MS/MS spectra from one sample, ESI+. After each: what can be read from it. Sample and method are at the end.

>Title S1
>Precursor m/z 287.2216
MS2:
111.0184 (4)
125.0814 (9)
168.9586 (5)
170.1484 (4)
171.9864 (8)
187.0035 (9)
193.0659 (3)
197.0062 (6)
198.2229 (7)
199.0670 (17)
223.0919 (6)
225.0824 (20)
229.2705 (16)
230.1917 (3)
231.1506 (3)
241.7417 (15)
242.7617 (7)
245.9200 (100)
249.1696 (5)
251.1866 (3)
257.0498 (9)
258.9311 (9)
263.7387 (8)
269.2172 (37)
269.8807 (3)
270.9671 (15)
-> Ion formula probably C16H31O4+. Some main peaks are unassigned, so the spectrum may be mixed. Elutes at 34.2 min. CE 35.

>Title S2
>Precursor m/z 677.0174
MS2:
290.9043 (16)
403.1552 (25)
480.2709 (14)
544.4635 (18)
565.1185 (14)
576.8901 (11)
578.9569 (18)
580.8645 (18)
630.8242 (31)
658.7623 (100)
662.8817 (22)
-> Likely inorganic or metal-containing ion. Estimated probability 0.65. Elutes at 34.3 min. CE 35.

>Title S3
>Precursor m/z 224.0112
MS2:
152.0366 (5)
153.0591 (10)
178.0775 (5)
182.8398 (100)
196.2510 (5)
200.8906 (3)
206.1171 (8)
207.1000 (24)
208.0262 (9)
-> Likely inorganic or metal-containing ion. Estimated probability 0.80. Elutes at 34.4 min. CE 35.

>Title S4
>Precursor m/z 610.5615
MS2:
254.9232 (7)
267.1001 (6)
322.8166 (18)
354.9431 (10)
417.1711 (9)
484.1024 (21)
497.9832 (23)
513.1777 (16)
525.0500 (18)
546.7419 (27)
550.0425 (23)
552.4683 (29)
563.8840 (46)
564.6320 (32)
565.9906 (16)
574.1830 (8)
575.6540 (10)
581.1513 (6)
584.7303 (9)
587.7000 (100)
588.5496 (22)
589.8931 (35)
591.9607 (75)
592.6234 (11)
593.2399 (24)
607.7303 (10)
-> Likely inorganic or metal-containing ion. Estimated probability 0.65. Elutes at 35.4 min. CE 35.

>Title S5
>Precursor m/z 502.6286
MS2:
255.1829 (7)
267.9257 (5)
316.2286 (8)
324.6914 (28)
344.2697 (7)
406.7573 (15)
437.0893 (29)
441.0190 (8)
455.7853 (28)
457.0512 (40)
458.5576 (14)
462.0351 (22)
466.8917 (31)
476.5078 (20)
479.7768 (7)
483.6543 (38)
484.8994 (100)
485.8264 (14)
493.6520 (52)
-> Likely inorganic or metal-containing ion. Estimated probability 0.65. Elutes at 35.4 min. CE 35.

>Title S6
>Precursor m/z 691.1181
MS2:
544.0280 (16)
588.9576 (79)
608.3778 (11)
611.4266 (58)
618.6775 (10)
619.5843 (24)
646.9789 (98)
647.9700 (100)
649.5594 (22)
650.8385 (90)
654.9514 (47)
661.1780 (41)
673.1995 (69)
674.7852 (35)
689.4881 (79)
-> Likely inorganic or metal-containing ion. Estimated probability 0.65. The spectrum may be mixed. Elutes at 36.4 min. CE 35.

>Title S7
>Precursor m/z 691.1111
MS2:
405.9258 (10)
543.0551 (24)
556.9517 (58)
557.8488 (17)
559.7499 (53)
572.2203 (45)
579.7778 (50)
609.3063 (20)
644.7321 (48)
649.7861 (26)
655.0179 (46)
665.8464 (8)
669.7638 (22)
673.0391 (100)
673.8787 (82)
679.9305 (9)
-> Likely inorganic or metal-containing ion. Estimated probability 0.65. Elutes at 37.0 min. CE 35.

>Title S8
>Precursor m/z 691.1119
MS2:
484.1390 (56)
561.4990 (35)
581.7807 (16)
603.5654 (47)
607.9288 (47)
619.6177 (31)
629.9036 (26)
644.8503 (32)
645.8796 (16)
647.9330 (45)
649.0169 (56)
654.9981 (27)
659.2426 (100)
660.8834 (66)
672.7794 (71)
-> Likely inorganic or metal-containing ion. Estimated probability 0.65. Elutes at 37.5 min. CE 35.

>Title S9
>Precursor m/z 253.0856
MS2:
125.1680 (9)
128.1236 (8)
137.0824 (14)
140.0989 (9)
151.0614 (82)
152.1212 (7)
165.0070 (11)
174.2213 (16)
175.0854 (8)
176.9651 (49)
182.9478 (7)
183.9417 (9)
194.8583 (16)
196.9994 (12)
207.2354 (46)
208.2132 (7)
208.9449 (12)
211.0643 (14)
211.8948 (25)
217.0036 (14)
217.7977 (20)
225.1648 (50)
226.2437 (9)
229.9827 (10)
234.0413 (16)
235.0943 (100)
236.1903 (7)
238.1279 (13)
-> Small ions: 151.0614 C6H7N4O+, 137.0824 C6H9N4+. Elutes at 37.6 min. CE 35.

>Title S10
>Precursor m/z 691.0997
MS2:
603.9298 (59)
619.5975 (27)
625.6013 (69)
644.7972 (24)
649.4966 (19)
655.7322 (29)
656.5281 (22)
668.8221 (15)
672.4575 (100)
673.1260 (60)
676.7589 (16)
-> Likely inorganic or metal-containing ion. Estimated probability 0.65. The spectrum may be mixed. Elutes at 38.2 min. CE 35.

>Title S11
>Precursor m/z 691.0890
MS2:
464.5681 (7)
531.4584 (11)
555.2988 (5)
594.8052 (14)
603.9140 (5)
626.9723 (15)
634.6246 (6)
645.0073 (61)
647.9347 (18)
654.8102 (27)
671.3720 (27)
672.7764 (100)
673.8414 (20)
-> Likely inorganic or metal-containing ion. Estimated probability 0.65. Elutes at 38.7 min. CE 35.

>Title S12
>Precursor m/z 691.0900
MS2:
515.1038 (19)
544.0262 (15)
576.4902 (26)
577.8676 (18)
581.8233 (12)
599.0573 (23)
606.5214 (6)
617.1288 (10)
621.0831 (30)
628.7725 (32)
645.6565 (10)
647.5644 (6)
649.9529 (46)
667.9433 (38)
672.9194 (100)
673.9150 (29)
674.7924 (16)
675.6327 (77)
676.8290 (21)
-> Likely inorganic or metal-containing ion. Estimated probability 0.65. The spectrum may be mixed. Elutes at 39.2 min. CE 35.

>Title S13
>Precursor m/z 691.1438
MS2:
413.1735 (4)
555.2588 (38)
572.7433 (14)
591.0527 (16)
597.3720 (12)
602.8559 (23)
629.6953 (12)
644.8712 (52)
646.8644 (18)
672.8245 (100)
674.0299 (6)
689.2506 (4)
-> Likely inorganic or metal-containing ion. Estimated probability 0.65. The spectrum may be mixed. Elutes at 39.3 min. CE 35.

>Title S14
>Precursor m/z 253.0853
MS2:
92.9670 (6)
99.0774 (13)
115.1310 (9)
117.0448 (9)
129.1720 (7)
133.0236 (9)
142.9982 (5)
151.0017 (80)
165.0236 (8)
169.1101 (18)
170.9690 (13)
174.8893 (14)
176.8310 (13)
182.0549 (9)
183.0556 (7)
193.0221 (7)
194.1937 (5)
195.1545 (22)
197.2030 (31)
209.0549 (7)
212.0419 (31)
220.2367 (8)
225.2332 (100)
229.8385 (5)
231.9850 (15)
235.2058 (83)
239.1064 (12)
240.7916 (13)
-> Small ions: 117.0448 C7H5N2+. Elutes at 39.4 min. CE 35.

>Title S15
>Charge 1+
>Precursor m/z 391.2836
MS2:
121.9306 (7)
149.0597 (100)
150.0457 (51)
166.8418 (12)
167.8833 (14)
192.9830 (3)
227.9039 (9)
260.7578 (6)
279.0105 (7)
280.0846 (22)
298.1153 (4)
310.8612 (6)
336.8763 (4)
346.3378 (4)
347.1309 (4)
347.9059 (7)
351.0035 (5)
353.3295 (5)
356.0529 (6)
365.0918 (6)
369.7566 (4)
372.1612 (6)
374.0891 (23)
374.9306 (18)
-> Ion formula probably C24H39O4+. Estimated probability 0.70. Elutes at 39.6 min. CE 35.
Peaks:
  149.0597 C9H9O2+

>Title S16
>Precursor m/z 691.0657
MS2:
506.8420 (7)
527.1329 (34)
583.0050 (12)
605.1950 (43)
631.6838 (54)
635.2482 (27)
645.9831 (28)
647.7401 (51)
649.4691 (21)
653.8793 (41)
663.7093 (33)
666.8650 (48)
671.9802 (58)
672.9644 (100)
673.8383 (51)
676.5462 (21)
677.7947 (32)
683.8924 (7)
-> Likely inorganic or metal-containing ion. Estimated probability 0.65. The spectrum may be mixed. Elutes at 40.8 min. CE 35.

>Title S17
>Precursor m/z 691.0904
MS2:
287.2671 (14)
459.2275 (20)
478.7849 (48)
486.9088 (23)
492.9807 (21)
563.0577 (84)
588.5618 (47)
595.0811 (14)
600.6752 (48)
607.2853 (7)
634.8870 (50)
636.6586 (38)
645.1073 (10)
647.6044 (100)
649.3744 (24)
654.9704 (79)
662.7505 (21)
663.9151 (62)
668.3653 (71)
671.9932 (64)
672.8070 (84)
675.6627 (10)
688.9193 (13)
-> Likely inorganic or metal-containing ion. Estimated probability 0.65. The spectrum may be mixed. Elutes at 41.0 min. CE 35.

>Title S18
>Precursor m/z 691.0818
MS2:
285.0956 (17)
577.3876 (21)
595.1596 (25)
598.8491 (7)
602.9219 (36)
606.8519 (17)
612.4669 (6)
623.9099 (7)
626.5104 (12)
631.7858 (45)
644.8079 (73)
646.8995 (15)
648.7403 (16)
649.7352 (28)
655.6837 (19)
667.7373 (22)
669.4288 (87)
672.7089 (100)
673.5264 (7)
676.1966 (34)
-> Likely inorganic or metal-containing ion. Estimated probability 0.65. Elutes at 41.2 min. CE 35.

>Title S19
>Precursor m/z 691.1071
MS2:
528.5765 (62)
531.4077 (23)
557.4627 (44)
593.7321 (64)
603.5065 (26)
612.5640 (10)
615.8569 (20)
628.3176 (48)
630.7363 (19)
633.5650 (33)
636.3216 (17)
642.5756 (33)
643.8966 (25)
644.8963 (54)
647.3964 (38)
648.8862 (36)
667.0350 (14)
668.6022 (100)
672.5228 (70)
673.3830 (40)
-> Likely inorganic or metal-containing ion. Estimated probability 0.65. Elutes at 41.2 min. CE 35.

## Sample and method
Mass spectrometer: LTQ-FT (Thermo Fisher Scientific)
This injection: blank injection
Study: LC-MS analysis of parsley
Repository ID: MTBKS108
